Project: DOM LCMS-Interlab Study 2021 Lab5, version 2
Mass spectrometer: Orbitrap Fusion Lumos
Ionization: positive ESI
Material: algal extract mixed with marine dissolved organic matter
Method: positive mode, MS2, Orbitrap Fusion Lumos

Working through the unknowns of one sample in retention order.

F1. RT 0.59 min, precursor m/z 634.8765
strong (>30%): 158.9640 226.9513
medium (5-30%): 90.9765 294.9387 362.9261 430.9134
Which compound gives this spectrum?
Reads as inorganic or metal-containing ion. Confidence 0.80.

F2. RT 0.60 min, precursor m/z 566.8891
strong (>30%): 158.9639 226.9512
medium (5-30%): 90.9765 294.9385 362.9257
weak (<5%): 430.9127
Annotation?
Reads as inorganic or metal-containing ion. Confidence 0.80.

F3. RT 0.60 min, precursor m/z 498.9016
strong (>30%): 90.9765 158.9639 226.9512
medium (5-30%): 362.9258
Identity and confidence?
Reads as salt cluster ion (C7H3O10F6Na6+). Confidence 0.96.

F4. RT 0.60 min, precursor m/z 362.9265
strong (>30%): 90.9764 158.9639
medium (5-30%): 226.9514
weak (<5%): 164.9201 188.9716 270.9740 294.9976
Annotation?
Reads as salt cluster ion (C5H5O10Na6+). Confidence 0.94.

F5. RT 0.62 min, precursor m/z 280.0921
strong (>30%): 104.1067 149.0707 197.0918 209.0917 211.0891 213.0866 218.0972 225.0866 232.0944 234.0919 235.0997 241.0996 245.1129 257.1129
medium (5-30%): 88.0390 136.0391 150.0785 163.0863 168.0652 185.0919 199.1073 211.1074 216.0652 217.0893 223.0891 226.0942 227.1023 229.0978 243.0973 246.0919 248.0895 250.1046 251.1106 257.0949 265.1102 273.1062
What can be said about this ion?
The ion is C8H20NNaO6P+. A better scan would help confirm this.

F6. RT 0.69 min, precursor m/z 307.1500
strong (>30%): 289.1393 [C12H21N2O6+ (loss of H2O)] 307.1494 [C12H23N2O7+ precursor]
medium (5-30%): 58.0650 [C3H8N+] 60.0442 [C2H6NO+] 70.0649 [C4H8N+] 74.0598 [C3H8NO+] 82.0648 [C5H8N+] 83.0489 [C5H7O+] 84.0441 [C4H6NO+] 84.0805 [C5H10N+] 85.0281 [C4H5O2+] 86.0598 [C4H8NO+] 88.0755 [C4H10NO+] 98.0597 [C5H8NO+] 99.0438 [C5H7O2+] 110.0598 [C6H8NO+] 111.0438 [C6H7O2+] 124.0754 [C7H10NO+] 126.0547 [C6H8NO2+] 128.0704 [C6H10NO2+] 134.0598 [C8H8NO+] 135.0439 [C8H7O2+] 136.0756 [C8H10NO+] 138.0548 [C7H8NO2+] 152.0704 [C8H10NO2+] 180.0653 [C9H10NO3+] 193.0970 [C10H13N2O2+] 194.0808 [C10H12NO3+] 212.0916 [C10H14NO4+ (loss of C2H9NO3)] 235.1075 [C12H15N2O3+ (loss of H8O4)] 253.1182 [C12H17N2O4+ (loss of 3 H2O)] 263.1753 271.1287 [C12H19N2O5+ (loss of 2 H2O)] 275.1240 [C11H19N2O6+ (loss of CH4O)] 289.1184 290.1230 [C12H20NO7+ (loss of NH3)]
What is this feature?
Ion C12H23N2O7+, likely [M+H]+ of C12H22N2O7; structure open. Confidence 0.83.

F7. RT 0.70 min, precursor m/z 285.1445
strong (>30%): 285.1441 [C13H21N2O5+ precursor]
medium (5-30%): 197.0919 [C9H13N2O3+ (loss of C4H8O2)] 224.1152 [C11H16N2O3+•] 225.1230 [C11H17N2O3+ from *N=C1CC(O)(CO)CC(NC=CC)=C1OC] 239.1023 [C11H15N2O4+ (loss of C2H6O)] 239.1387 [C12H19N2O3+ (loss of CH2O2)] 252.1101 [C12H16N2O4+•] 270.1207 [C12H18N2O5+•]
weak (<5%): 56.0495 [C3H6N+] 70.0650 110.0599 111.0438 124.0755 [C7H10NO+] 138.0548 [C7H8NO2+] 138.0911 151.0863 166.0861 171.0889 177.1022 [C10H13N2O+] 178.0860 [C10H12NO2+] 179.0812 189.1021 191.1174 193.0968 [C10H13N2O2+ (loss of C3H8O3)] 195.1127 [C10H15N2O2+ (loss of C3H6O3)] 196.0968 206.1050 207.1125 209.1283 211.1075 217.0969 [C12H13N2O2+ (loss of CH8O3)] 223.1074 226.1308 [C11H18N2O3+•] 249.1234 [C13H17N2O3+ (loss of 2 H2O)] 253.1181 [C12H17N2O4+ (loss of CH4O)] 267.1340 [C13H19N2O4+ (loss of H2O)]
Identity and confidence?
[M+H]+ of C13H20N2O5, probably Palythene, CC=CNC1=C(OC)C(=NCC(=O)O)CC(O)(CO)C1. Confidence 0.76.
Candidates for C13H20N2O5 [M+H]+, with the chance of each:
  Palythene, CC=CNC1=C(OC)C(=NCC(=O)O)CC(O)(CO)C1 76%
  something else 24%

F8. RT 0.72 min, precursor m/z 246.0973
strong (>30%): 246.0971 [C10H16NO6+ precursor]
medium (5-30%): 122.0598 [C7H8NO+] 124.0754 [C7H10NO+] 126.0548 [C6H8NO2+] 136.0755 [C8H10NO+] 146.0810 [C6H12NO3+] 152.0704 [C8H10NO2+ (loss of C2H6O4)] 154.0861 [C8H12NO2+ (loss of C2H4O4)] 164.0704 [C9H10NO2+ (loss of CH6O4)] 168.0654 [C8H10NO3+ (loss of C2H6O3)] 182.0810 [C9H12NO3+ (loss of CH2O2 + H2O)] 198.0760 [C9H12NO4+ (loss of CH4O2)] 200.0916 [C9H14NO4+ (loss of CH2O2)] 210.0759 [C10H12NO4+ (loss of 2 H2O)] 228.0864 [C10H14NO5+ (loss of H2O)]
weak (<5%): 84.0441 [C4H6NO+] 94.0649 [C6H8N+] 98.0598 [C5H8NO+] 100.0754 [C5H10NO+] 110.0599 [C6H8NO+] 111.0438 [C6H7O2+] 116.0703 [C5H10NO2+] 122.0962 [C8H12N+] 125.0595 [C7H9O2+] 138.0548 [C7H8NO2+] 140.0704 [C7H10NO2+] 150.0548 [C8H8NO2+ (loss of C2H8O4)] 151.0626 154.0497 [C7H8NO3+ (loss of C3H8O3)] 169.0732 [C8H11NO3+•] 172.0603 [C7H10NO4+ (loss of C3H6O2)] 182.1175 186.0760 [C8H12NO4+ (loss of C2H4O2)] 187.1031 228.1228 231.0737 [C9H13NO6+•]
Annotation?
Tentatively Mycosporine glycine, COC1=C(NCC(=O)O)CC(O)(CO)CC1=O (C10H15NO6, [M+H]+). Likely class: Carboxylic acids and derivatives. Confidence 0.52.
Candidates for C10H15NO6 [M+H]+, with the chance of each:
  Mycosporine glycine, COC1=C(NCC(=O)O)CC(O)(CO)CC1=O 52%
  something else 48%

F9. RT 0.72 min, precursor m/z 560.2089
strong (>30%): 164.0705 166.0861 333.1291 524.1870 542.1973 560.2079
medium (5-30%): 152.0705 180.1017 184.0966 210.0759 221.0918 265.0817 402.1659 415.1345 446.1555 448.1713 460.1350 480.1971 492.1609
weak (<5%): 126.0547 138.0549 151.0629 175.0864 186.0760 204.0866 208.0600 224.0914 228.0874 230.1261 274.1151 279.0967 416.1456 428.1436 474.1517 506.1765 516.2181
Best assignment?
Neutral losses: H2O to 542.1973, 2 H2O to 524.1870. Tentative formulas, best first: C23H34N3O13+ (score 0.52, explains 100%). If right, neutral C23H33N3O13, [M+H]+. If C23H34N3O13+: main product ions: 542.1973 C23H32N3O12+, 524.1870 C23H30N3O11+, 516.2181 C22H34N3O11+, 492.1609 C22H26N3O10+, 480.1971 C22H30N3O9+, 460.1350 C21H22N3O9+, 448.1713 C21H26N3O8+, 446.1555 C21H24N3O8+, 415.1345 C17H23N2O10+, 402.1659 C20H24N3O6+, 333.1291 C13H21N2O8+, 265.0817 C12H13N2O5+, 224.0914 C11H14NO4+, 221.0918 C11H13N2O3+, 210.0759 C10H12NO4+, 204.0866 C8H14NO5+, 184.0966 C9H14NO3+, 180.1017 C10H14NO2+, 166.0861 C9H12NO2+, 164.0705 C9H10NO2+, 152.0705 C8H10NO2+.

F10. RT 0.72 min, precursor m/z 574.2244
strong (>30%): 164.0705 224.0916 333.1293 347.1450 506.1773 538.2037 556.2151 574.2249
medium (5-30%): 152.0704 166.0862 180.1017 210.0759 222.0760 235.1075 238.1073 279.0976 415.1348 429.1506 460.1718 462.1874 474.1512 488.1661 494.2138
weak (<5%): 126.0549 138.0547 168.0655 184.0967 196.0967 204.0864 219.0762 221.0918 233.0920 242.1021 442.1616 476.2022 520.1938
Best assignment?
Low-mass fragments fit 168.0655 C8H10NO3+, 166.0862 C9H12NO2+, 152.0704 C8H10NO2+, 138.0547 C7H8NO2+, 126.0549 C6H8NO2+.

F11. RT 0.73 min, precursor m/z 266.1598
strong (>30%): 57.0333 [C3H5O+] 60.0442 69.0331 [C4H5O+] 70.0648 75.0437 [C3H7O2+] 81.0332 [C5H5O+] 83.0488 [C5H7O+] 85.0281 [C4H5O2+] 87.0439 [C4H7O2+] 94.0648 96.0439 97.0281 [C5H5O2+] 98.0598 99.0437 [C5H7O2+] 103.0386 [C4H7O3+] 111.0437 [C6H7O2+] 125.0230 [C6H5O3+] 127.0388 [C6H7O3+] 128.0703 136.0757 141.0478 156.0647 164.1429 170.0807 [C8H12NO3+ (loss of C3H12O3)] 176.0704 178.0865 [C10H12NO2+ (loss of CH12O4)] 182.1172 [C10H16NO2+ (loss of CH8O4)] 192.1018 206.1172 208.1320 220.0969 220.1327 248.0912 248.1116 248.1272 248.1640
Identity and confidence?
Best ion formula, uncertain: C11H24NO6+. This spectrum alone may not be enough to confirm it. Confidence 0.66.

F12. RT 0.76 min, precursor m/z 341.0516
strong (>30%): 115.0362 [C3H8NaO3+] 341.0513 [C9H18NaO10S+ precursor]
medium (5-30%): 149.0207 212.9826 230.9931 249.0038 [C6H10NaO7S+ (loss of C3H8O3)]
weak (<5%): 146.9719 207.0627 323.1240
Annotation?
Likely O=S(=O)(O)CC1OC(OCC(O)CO)C(O)C(O)C1O or a close isomer (C9H18O10S, [M+Na]+). Confidence 0.71.
Candidates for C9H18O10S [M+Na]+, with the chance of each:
  O=S(=O)(O)CC1OC(OCC(O)CO)C(O)C(O)C1O 71%
  O=S(=O)(O)CC1OC(OC(CO)CO)C(O)C(O)C1O 13%
  something else 16%

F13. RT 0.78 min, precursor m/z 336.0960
strong (>30%): 75.0436 [C3H7O2+] 93.0541 [C3H9O3+] 94.0574 192.0031 319.1282
medium (5-30%): 69.0333 [C4H5O+] 73.0280 [C3H5O2+] 76.0470 81.0331 [C5H5O+] 84.0441 85.0279 [C4H5O2+] 97.0276 [C5H5O2+] 99.0435 [C5H7O2+] 109.0279 [C6H5O2+] 110.0312 110.0595 116.0702 126.0544 127.0384 [C6H7O3+] 128.0417 138.0543 152.0700 [C8H10NO2+] 168.0650 [C8H10NO3+] 190.9999 [C6H7O5S+] 209.0106 [C6H9O6S+] 210.0136 256.0803 263.1018 266.0399 274.0911 275.1015 291.0964 293.1115 293.1487 319.0911 320.0732
Best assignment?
[M+NH4]+ of C9H18O10S; a weak lead is O=S(=O)(O)CC1OC(OCC(O)CO)C(O)C(O)C1O or something close to it. Confidence 0.51.
Candidates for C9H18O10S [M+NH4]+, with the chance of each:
  O=S(=O)(O)CC1OC(OCC(O)CO)C(O)C(O)C1O 19%
  something else 81%

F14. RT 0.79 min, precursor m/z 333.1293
strong (>30%): 135.0436 [C8H7O2+] 181.0489 [C9H9O4+] 299.1231 317.1335
medium (5-30%): 60.0442 [C2H6NO+] 74.0597 [C3H8NO+] 82.0647 [C5H8N+] 86.0595 [C4H8NO+] 93.0542 [C3H9O3+] 98.0596 [C5H8NO+] 110.0596 [C6H8NO+] 124.0388 [C6H6NO2+] 128.0701 [C6H10NO2+] 134.0595 [C8H8NO+] 136.0753 [C8H10NO+] 138.0545 [C7H8NO2+] 152.0702 [C8H10NO2+] 154.0494 [C7H8NO3+] 162.0545 [C9H8NO2+] 177.1016 [C10H13N2O+] 179.0812 [C9H11N2O2+] 180.0649 [C9H10NO3+] 196.0962 [C10H14NO3+] 198.0755 [C9H12NO4+] 221.0914 [C11H13N2O3+] 222.0752 [C11H12NO4+] 239.1024 [C11H15N2O4+ (loss of C2H6O4)] 240.0858 [C11H14NO5+ (loss of C2H7NO3)] 257.1126 [C11H17N2O5+ (loss of C2H4O3)] 258.0964 [C11H16NO6+ (loss of C2H5NO2)] 275.1232 [C11H19N2O6+ (loss of C2H2O2)] 281.1123 285.1069 [C12H17N2O6+ (loss of CH4O2)] 291.1335 317.0396 317.1131
Which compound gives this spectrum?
The ion is C13H21N2O8+. Confidence 0.90.

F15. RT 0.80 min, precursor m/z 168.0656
strong (>30%): 96.0441 [C5H6NO+ (loss of C3H4O2)] 98.0597 [C5H8NO+ (loss of C3H2O2)] 110.0962 126.0547 [C6H8NO2+ (loss of C2H2O)] 130.9816 138.0548 [C7H8NO2+ (loss of CH2O)] 144.9973 168.0654 [C8H10NO3+ precursor]
medium (5-30%): 53.0384 [C4H5+] 55.0177 [C3H3O+] 55.0541 [C4H7+] 56.0493 [C3H6N+] 68.0492 [C4H6N+] 69.0332 [C4H5O+ (loss of C4H5NO2)] 69.0696 [C5H9+ (loss of C3HNO3)] 70.0648 [C4H8N+ (loss of C4H2O3)] 80.0492 [C5H6N+ (loss of C3H4O3)] 81.0332 [C5H5O+ (loss of C3H5NO2)] 82.0649 [C5H8N+ (loss of C3H2O3)] 94.0649 [C6H8N+ (loss of C2H2O3)] 95.0488 [C6H7O+ (loss of C2H3NO2)] 95.0727 108.0441 [C6H6NO+ (loss of C2H4O2)] 109.0282 [C6H5O2+ (loss of C2H5NO)] 110.0598 [C6H8NO+ (loss of C2H2O2)] 116.9659 122.0234 [C6H4NO2+ (loss of C2H6O)] 122.0598 [C7H8NO+ (loss of CH2O2)] 124.0391 [C6H6NO2+ (loss of C2H4O)] 136.0392 [C7H6NO2+ (loss of CH4O)] 140.0340 [C6H6NO3+ (loss of C2H4)] 140.0704 [C7H10NO2+ (loss of CO)] 150.0549 [C8H8NO2+ (loss of H2O)] 150.0913
weak (<5%): 84.0442 [C4H6NO+ (loss of C4H4O2)] 97.0281 [C5H5O2+ (loss of C3H5NO)]
Best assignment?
The ion is C8H10NO3+. Possibly formed in the source. Confidence 1.00.

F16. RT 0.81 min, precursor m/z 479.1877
strong (>30%): 126.0547 [C6H8NO2+] 138.0548 [C7H8NO2+] 168.0654 [C8H10NO3+] 186.0759 [C8H12NO4+] 204.0865 [C8H14NO5+]
medium (5-30%): 144.0653 [C6H10NO3+] 276.1076 [C11H18NO7+] 461.1202
weak (<5%): 84.0441 98.0599 381.9369
Annotation?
Likely (NAG)(NAM)-None, CC(=O)NC1C(OC2C(CO)OC(O)C(NC(C)=O)C2OC(C)C(=O)O)OC(CO)C(O)C1O or a close isomer (C19H32N2O13, [M+H-H2O]+). Likely class: Organooxygen compounds. Confidence 0.82.
Candidates, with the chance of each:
  (NAG)(NAM)-None, CC(=O)NC1C(OC2C(CO)OC(O)C(NC(C)=O)C2OC(C)C(=O)O)OC(CO)C(O)C1O as [M+H-H2O]+ 48%
  (NAG)(anNAM)-None, CC(=O)NC1C(OC2C3COC(O3)C(NC(C)=O)C2OC(C)C(=O)O)OC(CO)C(O)C1O as [M+H]+ 7%
  beta-MurNAc-(1->4)-GlcpNAc, CC(=O)NC1C(O)OC(CO)C(OC2OC(CO)C(O)C(OC(C)C(=O)O)C2NC(C)=O)C1O as [M+H-H2O]+ 7%
  CC(=O)NC1C(OC(=O)C(C)OC2C(O)C(CO)OC(O)C2NC(C)=O)OC(CO)C(O)C1O as [M+H-H2O]+ 3%
  something else 35%
